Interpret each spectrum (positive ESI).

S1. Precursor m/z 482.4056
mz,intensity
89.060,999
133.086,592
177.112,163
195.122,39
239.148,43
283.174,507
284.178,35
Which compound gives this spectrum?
Ion C25H56NO7+, likely [M+NH4]+ of C25H52O7; structure open. Confidence 0.84. Retention 11.8 min.
Peak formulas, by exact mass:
  m/z 239.148 C10H23O6+
  m/z 283.174 C12H27O7+
Ranked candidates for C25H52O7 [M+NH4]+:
  CCCCCCCCCCCCCOCCOCCOCCOCCOCCOCCO: 13%
  CCCCCCCCCCCC(C)OCCOCCOCCOCCOCCOCCO (in silico): 7%
  other: 80%

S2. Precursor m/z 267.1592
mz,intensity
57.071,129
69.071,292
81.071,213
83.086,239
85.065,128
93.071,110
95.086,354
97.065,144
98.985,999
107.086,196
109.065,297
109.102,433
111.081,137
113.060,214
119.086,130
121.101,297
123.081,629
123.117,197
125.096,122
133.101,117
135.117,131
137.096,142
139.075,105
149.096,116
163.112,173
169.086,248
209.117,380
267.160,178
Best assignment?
Composition C15H23O4+; not identified further. Confidence 0.99. Retention 11.8 min.
Peak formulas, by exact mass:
  m/z 57.071 C4H9+
  m/z 69.071 C5H9+
  m/z 81.071 C6H9+
  m/z 83.086 C6H11+
  m/z 85.065 C5H9O+
  m/z 93.071 C7H9+
  m/z 95.086 C7H11+
  m/z 97.065 C6H9O+
  m/z 107.086 C8H11+
  m/z 109.065 C7H9O+
  m/z 109.102 C8H13+
  m/z 111.081 C7H11O+
  m/z 113.060 C6H9O2+
  m/z 119.086 C9H11+
  m/z 133.101 C10H13+
  m/z 139.075 C8H11O2+
  m/z 149.096 C10H13O+
  m/z 163.112 C11H15O+
  m/z 169.086 C9H13O3+ (loss of C6H10O)
  m/z 209.117 C12H17O3+ (loss of C3H6O)
  m/z 267.160 precursor

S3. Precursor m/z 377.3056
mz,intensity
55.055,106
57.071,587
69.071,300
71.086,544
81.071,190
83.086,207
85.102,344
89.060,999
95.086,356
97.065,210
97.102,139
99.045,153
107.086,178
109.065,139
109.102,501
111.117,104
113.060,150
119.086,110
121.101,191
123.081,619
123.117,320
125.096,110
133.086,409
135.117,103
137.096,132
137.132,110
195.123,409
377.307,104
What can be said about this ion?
Best ion formula, uncertain: C24H41O3+. This spectrum alone may not be enough to confirm it. Confidence 0.61. Retention 11.7 min.
Peak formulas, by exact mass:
  m/z 55.055 C4H7+
  m/z 57.071 C4H9+
  m/z 69.071 C5H9+
  m/z 71.086 C5H11+
  m/z 81.071 C6H9+
  m/z 83.086 C6H11+
  m/z 85.102 C6H13+
  m/z 95.086 C7H11+
  m/z 97.065 C6H9O+
  m/z 97.102 C7H13+
  m/z 99.045 C5H7O2+
  m/z 107.086 C8H11+
  m/z 109.065 C7H9O+
  m/z 109.102 C8H13+
  m/z 111.117 C8H15+
  m/z 113.060 C6H9O2+
  m/z 119.086 C9H11+
  m/z 137.132 C10H17+
  m/z 377.307 precursor

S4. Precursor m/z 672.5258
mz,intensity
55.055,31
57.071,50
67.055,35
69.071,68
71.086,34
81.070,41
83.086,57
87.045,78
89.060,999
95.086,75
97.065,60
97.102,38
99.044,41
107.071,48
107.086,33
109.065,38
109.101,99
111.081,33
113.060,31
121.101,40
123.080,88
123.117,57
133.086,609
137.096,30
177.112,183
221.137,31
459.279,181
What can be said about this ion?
Ion C34H74NO11+, likely [M+NH4]+ of C34H70O11; structure open. Class: Organooxygen compounds. Confidence 0.87. Retention 11.8 min.
Peak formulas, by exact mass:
  m/z 57.071 C4H9+
  m/z 69.071 C5H9+
  m/z 81.070 C6H9+
  m/z 83.086 C6H11+
  m/z 87.045 C4H7O2+
  m/z 89.060 C4H9O2+
  m/z 95.086 C7H11+
  m/z 97.065 C6H9O+
  m/z 99.044 C5H7O2+
  m/z 107.071 C4H11O3+
  m/z 109.101 C8H13+
  m/z 133.086 C6H13O3+
  m/z 177.112 C8H17O4+
  m/z 459.279 C20H43O11+
Ranked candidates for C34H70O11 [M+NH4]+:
  CCCCCCCCCCCCCCOCCOCCOCCOCCOCCOCCOCCOCCOCCOCCO: 28%
  CCCCCCCCCCCCC(C)OCCOCCOCCOCCOCCOCCOCCOCCOCCOCCO (in silico): 5%
  other: 67%

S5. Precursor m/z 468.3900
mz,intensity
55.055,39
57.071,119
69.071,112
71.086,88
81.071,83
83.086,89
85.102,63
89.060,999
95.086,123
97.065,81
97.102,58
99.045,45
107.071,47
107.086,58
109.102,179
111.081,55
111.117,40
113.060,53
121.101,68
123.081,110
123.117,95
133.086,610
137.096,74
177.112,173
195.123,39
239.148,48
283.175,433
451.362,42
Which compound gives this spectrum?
Ion C24H54NO7+, likely [M+NH4]+ of C24H50O7; structure open. Class: Organooxygen compounds. Confidence 0.77. Retention 11.7 min.
Peak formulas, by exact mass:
  m/z 57.071 C4H9+
  m/z 69.071 C5H9+
  m/z 71.086 C5H11+
  m/z 81.071 C6H9+
  m/z 83.086 C6H11+
  m/z 85.102 C6H13+
  m/z 95.086 C7H11+
  m/z 97.065 C6H9O+
  m/z 97.102 C7H13+
  m/z 99.045 C5H7O2+
  m/z 107.071 C4H11O3+
  m/z 107.086 C8H11+
  m/z 109.102 C8H13+
  m/z 111.081 C7H11O+
  m/z 113.060 C6H9O2+
  m/z 239.148 C10H23O6+
  m/z 283.175 C12H27O7+
  m/z 451.362 C24H51O7+ (loss of NH3)
Ranked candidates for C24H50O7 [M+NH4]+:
  Hexaethylene glycol monododecyl ether, CCCCCCCCCCCCOCCOCCOCCOCCOCCOCCO: 38%
  CCCCCCCCCCC(C)OCCOCCOCCOCCOCCOCCO (in silico): 5%
  other: 57%

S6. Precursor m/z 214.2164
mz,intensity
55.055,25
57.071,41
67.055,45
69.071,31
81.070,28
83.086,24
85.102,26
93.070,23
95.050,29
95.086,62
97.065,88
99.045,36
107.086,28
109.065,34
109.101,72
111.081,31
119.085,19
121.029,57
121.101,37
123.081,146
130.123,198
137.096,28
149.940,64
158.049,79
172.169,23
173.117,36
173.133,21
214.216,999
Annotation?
Ion C13H28NO+, likely [M+H]+ of C13H27NO; structure open. Confidence 0.75. Retention 11.7 min.
Peak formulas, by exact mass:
  m/z 55.055 C4H7+
  m/z 57.071 C4H9+
  m/z 67.055 C5H7+
  m/z 69.071 C5H9+
  m/z 81.070 C6H9+
  m/z 83.086 C6H11+
  m/z 85.102 C6H13+
  m/z 93.070 C7H9+
  m/z 95.086 C7H11+
  m/z 97.065 C6H9O+
  m/z 107.086 C8H11+
  m/z 109.101 C8H13+
  m/z 111.081 C7H11O+
  m/z 130.123 C7H16NO+ (loss of C6H12)
  m/z 172.169 C10H22NO+ (loss of C3H6)
  m/z 214.216 precursor

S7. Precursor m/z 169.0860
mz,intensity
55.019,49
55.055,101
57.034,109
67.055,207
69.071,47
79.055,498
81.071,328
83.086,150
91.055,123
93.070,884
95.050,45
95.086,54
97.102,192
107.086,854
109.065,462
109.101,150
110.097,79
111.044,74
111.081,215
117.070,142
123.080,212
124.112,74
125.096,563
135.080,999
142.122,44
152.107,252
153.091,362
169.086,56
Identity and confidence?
Composition C9H13O3+; not identified further. Confidence 0.99. Retention 11.7 min.
Peak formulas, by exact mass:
  m/z 55.019 C3H3O+
  m/z 55.055 C4H7+
  m/z 57.034 C3H5O+
  m/z 67.055 C5H7+
  m/z 69.071 C5H9+
  m/z 79.055 C6H7+ (loss of C3H6O3)
  m/z 81.071 C6H9+ (loss of C3H4O3)
  m/z 83.086 C6H11+ (loss of C3H2O3)
  m/z 91.055 C7H7+ (loss of C2H6O3)
  m/z 93.070 C7H9+ (loss of C2H4O3)
  m/z 95.050 C6H7O+ (loss of C3H6O2)
  m/z 95.086 C7H11+ (loss of C2H2O3)
  m/z 97.102 C7H13+ (loss of C2O3)
  m/z 107.086 C8H11+ (loss of CH2O3)
  m/z 109.065 C7H9O+ (loss of C2H4O2)
  m/z 111.044 C6H7O2+ (loss of C3H6O)
  m/z 111.081 C7H11O+ (loss of C2H2O2)
  m/z 169.086 precursor

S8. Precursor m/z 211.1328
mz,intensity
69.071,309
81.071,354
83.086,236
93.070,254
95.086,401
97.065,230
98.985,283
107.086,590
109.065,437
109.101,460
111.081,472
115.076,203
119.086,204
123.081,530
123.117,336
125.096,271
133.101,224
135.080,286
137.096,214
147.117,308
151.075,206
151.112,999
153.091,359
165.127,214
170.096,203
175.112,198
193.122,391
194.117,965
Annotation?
Ion C12H19O3+, likely [M+H]+ of C12H18O3; structure open. Confidence 0.85. Retention 11.6 min.
Peak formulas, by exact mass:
  m/z 69.071 C5H9+
  m/z 81.071 C6H9+
  m/z 83.086 C6H11+
  m/z 93.070 C7H9+
  m/z 95.086 C7H11+
  m/z 97.065 C6H9O+
  m/z 107.086 C8H11+
  m/z 109.065 C7H9O+
  m/z 109.101 C8H13+
  m/z 111.081 C7H11O+
  m/z 115.076 C6H11O2+ (loss of C6H8O)
  m/z 119.086 C9H11+ (loss of C3H8O3)
  m/z 133.101 C10H13+ (loss of C2H6O3)
  m/z 135.080 C9H11O+ (loss of C3H8O2)
  m/z 147.117 C11H15+ (loss of CH2O2 + H2O)
  m/z 151.075 C9H11O2+ (loss of C3H8O)
  m/z 151.112 C10H15O+ (loss of C2H4O2)
  m/z 153.091 C9H13O2+ (loss of C3H6O)
  m/z 165.127 C11H17O+ (loss of CH2O2)
  m/z 175.112 C12H15O+ (loss of 2 H2O)
  m/z 193.122 C12H17O2+ (loss of H2O)
Ranked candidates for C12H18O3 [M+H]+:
  Jasmonic acid, CCC=CCC1C(=O)CCC1CC(=O)O: 12%
  2,5,5-trimethyl-2-(2-oxopropyl)cyclohexane-1,3-dione, CC(=O)CC1(C)C(=O)CC(C)(C)CC1=O: 3%
  other: 85%

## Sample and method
Acquired on: Q Exactive
Method: Pos mode, MS2
Run type: blank
Study: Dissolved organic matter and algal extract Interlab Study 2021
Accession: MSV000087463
